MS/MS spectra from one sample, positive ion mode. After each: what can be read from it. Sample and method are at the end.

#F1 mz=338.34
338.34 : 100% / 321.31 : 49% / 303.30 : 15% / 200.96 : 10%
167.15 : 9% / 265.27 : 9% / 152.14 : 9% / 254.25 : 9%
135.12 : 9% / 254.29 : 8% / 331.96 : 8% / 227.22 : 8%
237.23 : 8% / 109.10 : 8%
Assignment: Ion formula probably C22H44NO+. Retention 10.1 min.

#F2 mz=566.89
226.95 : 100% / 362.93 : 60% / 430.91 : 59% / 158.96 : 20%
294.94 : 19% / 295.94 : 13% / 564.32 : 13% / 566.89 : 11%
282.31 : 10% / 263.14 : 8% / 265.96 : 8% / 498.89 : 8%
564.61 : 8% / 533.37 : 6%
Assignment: Reads as inorganic or metal-containing ion. A better scan would help confirm this. Retention 10.9 min.

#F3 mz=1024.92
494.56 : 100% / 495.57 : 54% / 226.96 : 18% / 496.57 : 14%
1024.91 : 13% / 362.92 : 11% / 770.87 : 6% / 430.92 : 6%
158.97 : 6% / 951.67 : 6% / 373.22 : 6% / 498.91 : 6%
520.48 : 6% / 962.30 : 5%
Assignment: Ion formula probably C66H122NO6+. A better scan would help confirm this. Retention 11.2 min.

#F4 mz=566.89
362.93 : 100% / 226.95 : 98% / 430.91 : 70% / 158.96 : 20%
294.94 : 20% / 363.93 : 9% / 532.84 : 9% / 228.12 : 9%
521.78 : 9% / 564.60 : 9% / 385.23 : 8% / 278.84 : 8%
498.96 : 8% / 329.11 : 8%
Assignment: Reads as inorganic or metal-containing ion. Retention 10.4 min.

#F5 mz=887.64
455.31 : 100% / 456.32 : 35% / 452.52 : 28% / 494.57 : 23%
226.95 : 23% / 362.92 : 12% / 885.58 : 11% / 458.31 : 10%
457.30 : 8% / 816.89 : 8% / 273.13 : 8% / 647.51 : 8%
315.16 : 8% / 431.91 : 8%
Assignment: Ion formula probably C54H88NaO8+. A better scan would help confirm this. Retention 11.0 min.

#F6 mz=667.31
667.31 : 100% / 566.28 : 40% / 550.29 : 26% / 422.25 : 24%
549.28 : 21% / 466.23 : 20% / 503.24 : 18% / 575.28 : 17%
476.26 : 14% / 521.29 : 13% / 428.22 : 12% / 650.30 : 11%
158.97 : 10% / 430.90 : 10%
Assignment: Ion formula C38H43N4O7+; adduct and structure open. A better scan would help confirm this. Retention 9.9 min.

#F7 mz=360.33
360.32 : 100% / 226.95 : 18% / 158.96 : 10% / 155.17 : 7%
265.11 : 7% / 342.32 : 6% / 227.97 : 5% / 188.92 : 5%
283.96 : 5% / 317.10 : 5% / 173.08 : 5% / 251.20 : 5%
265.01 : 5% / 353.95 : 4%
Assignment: Ion formula probably C22H43NNaO+. This ion alone may not settle the call. Retention 10.1 min.

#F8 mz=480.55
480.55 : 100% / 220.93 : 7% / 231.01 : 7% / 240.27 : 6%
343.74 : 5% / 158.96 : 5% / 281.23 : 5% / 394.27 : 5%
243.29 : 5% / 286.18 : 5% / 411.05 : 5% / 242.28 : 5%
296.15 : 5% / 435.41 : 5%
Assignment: Ion formula probably C33H70N+. A better scan would help confirm this. Retention 10.2 min.

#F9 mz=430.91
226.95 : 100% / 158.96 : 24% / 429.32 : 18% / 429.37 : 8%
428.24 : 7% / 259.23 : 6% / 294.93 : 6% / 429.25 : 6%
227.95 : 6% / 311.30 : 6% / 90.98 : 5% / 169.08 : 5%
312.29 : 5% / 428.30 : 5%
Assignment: Reads as inorganic or metal-containing ion. Retention 10.9 min.

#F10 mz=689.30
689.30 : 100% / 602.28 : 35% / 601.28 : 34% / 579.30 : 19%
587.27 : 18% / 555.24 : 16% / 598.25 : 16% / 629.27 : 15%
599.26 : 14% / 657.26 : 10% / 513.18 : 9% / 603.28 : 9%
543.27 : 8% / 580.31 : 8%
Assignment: Ion C38H42N4NaO7+, likely [M+Na]+ of C38H42N4O7; structure open. This ion alone may not settle the call. Retention 10.0 min.

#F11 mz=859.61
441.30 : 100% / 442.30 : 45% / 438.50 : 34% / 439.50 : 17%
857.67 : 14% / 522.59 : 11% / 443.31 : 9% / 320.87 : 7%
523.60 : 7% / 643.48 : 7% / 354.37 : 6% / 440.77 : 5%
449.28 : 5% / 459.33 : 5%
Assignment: Ion formula C52H84NaO8+; adduct and structure open. A better scan would help confirm this. Retention 10.6 min.

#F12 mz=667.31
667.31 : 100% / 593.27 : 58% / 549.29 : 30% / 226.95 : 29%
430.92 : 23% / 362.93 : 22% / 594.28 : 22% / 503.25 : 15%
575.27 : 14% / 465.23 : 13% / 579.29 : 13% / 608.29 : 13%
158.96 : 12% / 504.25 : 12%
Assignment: Ion C38H43N4O7+, likely [M+H]+ of C38H42N4O7; structure open. A better scan would help confirm this. Retention 10.4 min.
Possible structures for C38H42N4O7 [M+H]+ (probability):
  COC(=O)CCC1=C(C)c2cc3[nH]c(cc4nc(cc5[nH]c(cc1n2)c(C)c5CCC(=O)OC)C(CCC(=O)OC)=C4C)c(C)c3C(C)=O (0.16)
  C=Cc1c2[nH]c(c1C)C=C1N=C(C(=C(O)C(=O)OC)C3=NC(=CC4=NC(=C2)C(C)=C4CC)C(C)=C3C(=O)OC)C(CCC(=O)OCC)C1C (0.04)
  CCC1=C(C)C2=NC1=CC1=C(C)C3=C(O)C(C)(C(=O)OC)C(=C4NC(=CC5=NC(=C2)C(CC(=O)OC)=C5C)C(C)C4CCC(=O)OC)C3=N1 (0.03)
  something else (0.77)

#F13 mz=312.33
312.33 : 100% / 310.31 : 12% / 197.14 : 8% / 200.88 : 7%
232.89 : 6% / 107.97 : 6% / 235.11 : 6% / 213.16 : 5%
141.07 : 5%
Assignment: Ion formula probably C20H42NO+. A better scan would help confirm this. Retention 9.6 min.

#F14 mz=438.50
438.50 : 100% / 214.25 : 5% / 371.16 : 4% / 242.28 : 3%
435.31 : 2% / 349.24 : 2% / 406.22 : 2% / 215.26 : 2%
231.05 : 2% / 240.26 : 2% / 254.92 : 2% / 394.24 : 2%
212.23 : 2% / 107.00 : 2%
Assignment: Ion formula probably C30H64N+. Retention 10.5 min.

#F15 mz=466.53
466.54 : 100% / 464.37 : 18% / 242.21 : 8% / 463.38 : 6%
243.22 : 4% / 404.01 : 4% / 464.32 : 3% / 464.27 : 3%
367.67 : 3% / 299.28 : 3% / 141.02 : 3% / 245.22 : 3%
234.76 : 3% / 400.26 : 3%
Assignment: Ion formula probably C32H68N+. A better scan would help confirm this. Retention 9.7 min.

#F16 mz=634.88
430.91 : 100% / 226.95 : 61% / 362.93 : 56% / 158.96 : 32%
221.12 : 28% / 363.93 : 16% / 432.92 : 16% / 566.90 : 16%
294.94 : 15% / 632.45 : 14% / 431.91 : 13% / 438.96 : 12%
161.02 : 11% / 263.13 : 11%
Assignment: Reads as inorganic or metal-containing ion. A better scan would help confirm this. Retention 10.9 min.

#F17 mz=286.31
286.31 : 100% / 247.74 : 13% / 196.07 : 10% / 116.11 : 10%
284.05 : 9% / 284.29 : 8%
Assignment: Ion formula C18H40NO+; adduct and structure open. A better scan would help confirm this. Retention 9.7 min.

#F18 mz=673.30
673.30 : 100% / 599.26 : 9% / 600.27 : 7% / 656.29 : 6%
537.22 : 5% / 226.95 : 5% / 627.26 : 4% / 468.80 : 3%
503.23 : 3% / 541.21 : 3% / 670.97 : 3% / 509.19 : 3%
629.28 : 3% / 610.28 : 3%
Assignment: Ion C38H42N4NaO6+, likely [M+Na]+ of C38H42N4O6; structure open. A better scan would help confirm this. Retention 10.0 min.

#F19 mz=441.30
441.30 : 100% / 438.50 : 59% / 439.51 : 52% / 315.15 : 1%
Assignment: Ion formula probably C26H42NaO4+. Retention 10.6 min.

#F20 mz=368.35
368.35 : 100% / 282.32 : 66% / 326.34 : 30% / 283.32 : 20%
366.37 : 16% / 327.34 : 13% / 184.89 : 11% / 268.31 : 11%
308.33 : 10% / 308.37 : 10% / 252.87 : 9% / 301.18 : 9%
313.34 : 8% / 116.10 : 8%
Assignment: Ion formula probably C23H46NO2+. Retention 11.2 min.

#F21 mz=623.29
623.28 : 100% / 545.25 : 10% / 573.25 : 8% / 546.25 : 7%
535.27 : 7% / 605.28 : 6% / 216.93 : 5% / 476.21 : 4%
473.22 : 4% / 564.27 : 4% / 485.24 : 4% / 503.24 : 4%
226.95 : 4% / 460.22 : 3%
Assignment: Ion C36H39N4O6+, likely [M+H]+ of C36H38N4O6; structure open. Class: Tetrapyrroles and derivatives. A better scan would help confirm this. Retention 9.3 min.

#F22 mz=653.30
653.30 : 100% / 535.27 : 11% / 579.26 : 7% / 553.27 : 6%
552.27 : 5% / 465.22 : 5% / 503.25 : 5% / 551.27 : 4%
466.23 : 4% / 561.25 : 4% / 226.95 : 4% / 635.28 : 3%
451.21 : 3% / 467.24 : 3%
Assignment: Ion C37H41N4O7+, likely [M+H]+ of C37H40N4O7; structure open. A better scan would help confirm this. Retention 9.6 min.

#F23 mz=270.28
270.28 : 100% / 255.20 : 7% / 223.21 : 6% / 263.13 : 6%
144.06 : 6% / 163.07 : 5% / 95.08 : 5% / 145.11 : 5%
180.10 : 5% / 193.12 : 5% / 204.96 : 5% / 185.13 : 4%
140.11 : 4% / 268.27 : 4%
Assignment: Ion formula probably C17H36NO+. A better scan would help confirm this. Retention 9.5 min.

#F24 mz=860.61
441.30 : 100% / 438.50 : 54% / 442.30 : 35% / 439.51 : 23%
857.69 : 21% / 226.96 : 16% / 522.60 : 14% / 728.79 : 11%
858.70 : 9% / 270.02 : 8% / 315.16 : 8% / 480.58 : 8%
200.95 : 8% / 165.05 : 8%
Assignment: Ion formula probably C52H84NaO8+. The selected precursor is its M+1 isotope peak. Retention 10.6 min.

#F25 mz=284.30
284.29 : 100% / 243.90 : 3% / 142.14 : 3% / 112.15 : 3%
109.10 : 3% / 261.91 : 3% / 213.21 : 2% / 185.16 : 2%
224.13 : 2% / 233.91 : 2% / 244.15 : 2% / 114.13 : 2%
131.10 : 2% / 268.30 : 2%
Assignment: Ion formula probably C18H38NO+. A better scan would help confirm this. Retention 10.6 min.

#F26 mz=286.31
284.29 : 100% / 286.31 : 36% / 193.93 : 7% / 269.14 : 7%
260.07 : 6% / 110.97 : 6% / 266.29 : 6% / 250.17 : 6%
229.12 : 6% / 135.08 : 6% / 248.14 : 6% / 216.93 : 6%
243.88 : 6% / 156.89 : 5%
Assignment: Ion formula probably C18H40NO+. Retention 10.2 min.

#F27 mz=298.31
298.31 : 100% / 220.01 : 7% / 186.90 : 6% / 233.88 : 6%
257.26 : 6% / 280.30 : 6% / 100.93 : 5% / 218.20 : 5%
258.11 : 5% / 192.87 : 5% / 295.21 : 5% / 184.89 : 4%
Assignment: Ion formula probably C19H40NO+. A better scan would help confirm this. Retention 10.5 min.

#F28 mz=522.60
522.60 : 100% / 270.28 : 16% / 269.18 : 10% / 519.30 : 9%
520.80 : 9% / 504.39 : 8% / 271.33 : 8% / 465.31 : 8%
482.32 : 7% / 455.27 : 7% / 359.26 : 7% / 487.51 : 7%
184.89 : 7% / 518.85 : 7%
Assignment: Ion formula probably C36H76N+. A better scan would help confirm this. Retention 9.5 min.

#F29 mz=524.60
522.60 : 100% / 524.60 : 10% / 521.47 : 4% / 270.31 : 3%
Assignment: Ion formula probably C36H76N+. The selected precursor is its M+2 isotope peak. Retention 11.1 min.

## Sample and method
Organism or sample type: Cyanobacteria
MS platform: maXis
Preparation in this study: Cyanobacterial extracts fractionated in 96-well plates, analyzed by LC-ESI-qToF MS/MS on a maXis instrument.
Sample: method: LC-ESI-qToF MS/MS, maXis
Dataset: Cyanobacteria
MassIVE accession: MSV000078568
